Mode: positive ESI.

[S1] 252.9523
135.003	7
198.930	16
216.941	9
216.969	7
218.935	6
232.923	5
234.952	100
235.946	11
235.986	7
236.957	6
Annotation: Reads as inorganic or metal-containing ion. Confidence 0.80. Eluted at 1.0 min.

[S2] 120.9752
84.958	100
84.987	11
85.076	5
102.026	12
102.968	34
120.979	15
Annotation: Reads as inorganic or metal-containing ion. A better scan would help confirm this. Confidence 0.73. Eluted at 1.0 min.

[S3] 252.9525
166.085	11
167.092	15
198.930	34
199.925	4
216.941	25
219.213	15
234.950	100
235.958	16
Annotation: Reads as inorganic or metal-containing ion. Confidence 0.80. Eluted at 1.1 min.

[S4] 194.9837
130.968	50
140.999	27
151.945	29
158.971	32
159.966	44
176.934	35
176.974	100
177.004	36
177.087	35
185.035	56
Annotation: Reads as inorganic or metal-containing ion. A better scan would help confirm this. Confidence 0.78. Eluted at 1.1 min.

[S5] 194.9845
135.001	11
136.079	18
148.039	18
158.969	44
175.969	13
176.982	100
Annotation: Reads as inorganic or metal-containing ion. A better scan would help confirm this. Confidence 0.78. Eluted at 1.1 min.

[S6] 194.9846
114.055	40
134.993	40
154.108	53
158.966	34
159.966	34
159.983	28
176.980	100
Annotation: Reads as inorganic or metal-containing ion. A better scan would help confirm this. Confidence 0.78. Eluted at 1.1 min.

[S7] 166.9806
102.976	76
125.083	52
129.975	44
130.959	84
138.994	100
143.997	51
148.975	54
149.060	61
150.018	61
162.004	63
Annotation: Reads as inorganic or metal-containing ion. A better scan would help confirm this. Confidence 0.67. Eluted at 1.1 min.

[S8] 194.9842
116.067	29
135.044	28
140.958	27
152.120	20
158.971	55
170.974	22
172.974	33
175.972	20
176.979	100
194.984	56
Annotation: Reads as inorganic or metal-containing ion. A better scan would help confirm this. Confidence 0.78. Eluted at 1.1 min.

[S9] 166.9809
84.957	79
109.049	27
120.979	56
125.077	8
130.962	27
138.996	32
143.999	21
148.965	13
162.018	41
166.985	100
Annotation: Reads as inorganic or metal-containing ion. A better scan would help confirm this. Confidence 0.76. Eluted at 1.2 min.

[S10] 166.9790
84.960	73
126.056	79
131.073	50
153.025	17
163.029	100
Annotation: Reads as inorganic or metal-containing ion. A better scan would help confirm this. Confidence 0.78. Eluted at 1.2 min.

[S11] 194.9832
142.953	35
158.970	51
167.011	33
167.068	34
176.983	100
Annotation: Reads as inorganic or metal-containing ion. A better scan would help confirm this. Confidence 0.78. Eluted at 1.2 min.

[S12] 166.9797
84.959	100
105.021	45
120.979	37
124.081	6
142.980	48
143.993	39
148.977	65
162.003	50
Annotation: Reads as inorganic or metal-containing ion. A better scan would help confirm this. Confidence 0.78. Eluted at 1.2 min.

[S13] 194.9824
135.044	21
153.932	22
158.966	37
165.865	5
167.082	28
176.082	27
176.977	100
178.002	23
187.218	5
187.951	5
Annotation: Reads as inorganic or metal-containing ion. A better scan would help confirm this. Confidence 0.76. Eluted at 1.2 min.

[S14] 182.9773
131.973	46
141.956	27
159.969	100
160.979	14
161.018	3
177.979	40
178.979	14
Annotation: Reads as inorganic or metal-containing ion. Confidence 0.80. Eluted at 1.2 min.

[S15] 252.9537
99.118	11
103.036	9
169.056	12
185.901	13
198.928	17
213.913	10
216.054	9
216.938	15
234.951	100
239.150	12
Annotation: Reads as inorganic or metal-containing ion. Confidence 0.80. Eluted at 1.5 min.

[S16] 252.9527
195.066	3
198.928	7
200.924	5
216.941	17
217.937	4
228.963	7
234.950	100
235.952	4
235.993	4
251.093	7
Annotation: Reads as inorganic or metal-containing ion. Confidence 0.80. Eluted at 1.5 min.

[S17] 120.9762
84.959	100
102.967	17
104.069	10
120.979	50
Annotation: Reads as inorganic or metal-containing ion. A better scan would help confirm this. Confidence 0.76. Eluted at 1.6 min.

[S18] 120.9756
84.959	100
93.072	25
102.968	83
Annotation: Reads as inorganic or metal-containing ion. A better scan would help confirm this. Confidence 0.78. Eluted at 1.8 min.

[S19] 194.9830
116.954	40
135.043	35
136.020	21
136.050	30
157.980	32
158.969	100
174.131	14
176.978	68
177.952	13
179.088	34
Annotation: Reads as inorganic or metal-containing ion. A better scan would help confirm this. Confidence 0.70. Eluted at 1.9 min.

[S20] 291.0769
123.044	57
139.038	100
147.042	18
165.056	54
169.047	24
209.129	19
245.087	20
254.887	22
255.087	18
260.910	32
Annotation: Candidate ion formulas, none certain: C9H15N4O5S+, score 0.10. Eluted at 1.9 min.

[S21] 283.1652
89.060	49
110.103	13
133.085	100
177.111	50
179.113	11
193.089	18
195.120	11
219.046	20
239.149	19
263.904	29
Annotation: By mass alone: 89.060 C4H9O2+. Possible markers: 89.060 (polyethylene glycol unit). Candidate ion formulas, none certain: C14H23N2O4+, score 0.19. Eluted at 2.1 min.

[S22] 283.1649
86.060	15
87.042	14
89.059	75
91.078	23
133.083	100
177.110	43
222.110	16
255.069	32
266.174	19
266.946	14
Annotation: By mass alone: 89.059 C4H9O2+, 86.060 C4H8NO+. Possible markers: 89.059 (polyethylene glycol unit). Eluted at 2.1 min.

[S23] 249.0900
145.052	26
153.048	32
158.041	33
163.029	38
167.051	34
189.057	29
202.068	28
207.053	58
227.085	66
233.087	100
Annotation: Not annotated. Eluted at 2.3 min.

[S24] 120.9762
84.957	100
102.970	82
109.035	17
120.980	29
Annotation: Reads as inorganic or metal-containing ion. A better scan would help confirm this. Confidence 0.77. Eluted at 4.1 min.

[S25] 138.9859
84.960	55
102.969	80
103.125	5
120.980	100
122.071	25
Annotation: Reads as inorganic or metal-containing ion. A better scan would help confirm this. Confidence 0.77. Eluted at 4.1 min.

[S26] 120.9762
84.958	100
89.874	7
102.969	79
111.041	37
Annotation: Reads as inorganic or metal-containing ion. A better scan would help confirm this. Confidence 0.78. Eluted at 4.1 min.

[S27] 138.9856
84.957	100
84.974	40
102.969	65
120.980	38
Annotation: Reads as inorganic or metal-containing ion. A better scan would help confirm this. Confidence 0.78. Eluted at 4.1 min.

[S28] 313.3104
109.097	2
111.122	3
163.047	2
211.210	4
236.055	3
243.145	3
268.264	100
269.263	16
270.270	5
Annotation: Tentative composition C20H41O2+. A better scan would help confirm this. Eluted at 5.3 min.

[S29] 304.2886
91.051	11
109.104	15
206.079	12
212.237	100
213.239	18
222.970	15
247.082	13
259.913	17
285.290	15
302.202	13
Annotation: Tentative composition C17H38NO3+. A better scan would help confirm this. Eluted at 5.7 min.

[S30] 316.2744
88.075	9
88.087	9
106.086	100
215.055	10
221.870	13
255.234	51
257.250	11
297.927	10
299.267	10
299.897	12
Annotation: By mass alone: 106.086 C4H12NO2+, 88.087 C3H10N3+, 88.075 C4H10NO+. Eluted at 5.9 min.

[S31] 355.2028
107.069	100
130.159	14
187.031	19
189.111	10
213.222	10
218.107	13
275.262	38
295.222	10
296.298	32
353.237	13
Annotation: By mass alone: 130.159 C8H20N+, 107.069 C4H11O3+. Eluted at 6.0 min.

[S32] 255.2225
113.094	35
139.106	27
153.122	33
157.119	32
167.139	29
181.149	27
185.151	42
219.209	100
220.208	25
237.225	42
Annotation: No confident match or formula. Eluted at 6.1 min.

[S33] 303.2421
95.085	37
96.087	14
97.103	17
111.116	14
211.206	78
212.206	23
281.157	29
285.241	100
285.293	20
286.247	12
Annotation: By mass alone: 111.116 C8H15+, 97.103 C7H13+. Eluted at 6.4 min.

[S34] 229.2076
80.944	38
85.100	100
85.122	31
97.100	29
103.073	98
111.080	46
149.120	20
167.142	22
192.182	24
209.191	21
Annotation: Unknown. Eluted at 7.0 min.

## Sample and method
Organism: Homo sapiens
Mass spectrometer: maXis
Preparation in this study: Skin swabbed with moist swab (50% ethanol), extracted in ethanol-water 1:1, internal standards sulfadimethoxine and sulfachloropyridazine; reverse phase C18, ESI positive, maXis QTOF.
Run details: extract: ethanol-water 1:1; material: facial skin swab; method: C18 reverse phase, ESI positive, maXis; clinical group: healthy
Project: Shiseido skin samples
Accession: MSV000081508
